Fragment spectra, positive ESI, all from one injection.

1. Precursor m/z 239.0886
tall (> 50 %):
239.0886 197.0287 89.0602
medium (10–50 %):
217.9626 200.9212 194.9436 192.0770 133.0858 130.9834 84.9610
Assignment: The ion is C10H16NaO5+. This ion alone may not settle the call. Retention time: 50 s.

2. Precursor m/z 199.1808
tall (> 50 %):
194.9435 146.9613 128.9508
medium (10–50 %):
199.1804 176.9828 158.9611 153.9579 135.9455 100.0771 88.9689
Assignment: Ion formula probably C11H23N2O+. This spectrum alone may not be enough to confirm it. Much of the strong signal is not assigned to this ion. Retention time: 50 s.

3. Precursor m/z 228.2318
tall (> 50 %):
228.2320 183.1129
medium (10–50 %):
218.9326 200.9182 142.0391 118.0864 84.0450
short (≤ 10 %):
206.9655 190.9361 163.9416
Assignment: The ion is C14H30NO+. A better scan would help confirm this. Retention time: 50 s.

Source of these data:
Source: Homo sapiens
Acquired on: Q Exactive
Preparation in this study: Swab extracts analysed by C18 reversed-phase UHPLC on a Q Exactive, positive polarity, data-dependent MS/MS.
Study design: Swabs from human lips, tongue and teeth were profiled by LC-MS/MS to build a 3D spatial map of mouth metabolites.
Method: C18 RP-UHPLC, Q Exactive, positive mode
Material: mouth swab
Study: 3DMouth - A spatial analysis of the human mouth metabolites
Tags: Human, Swab, Mouth, Teeth
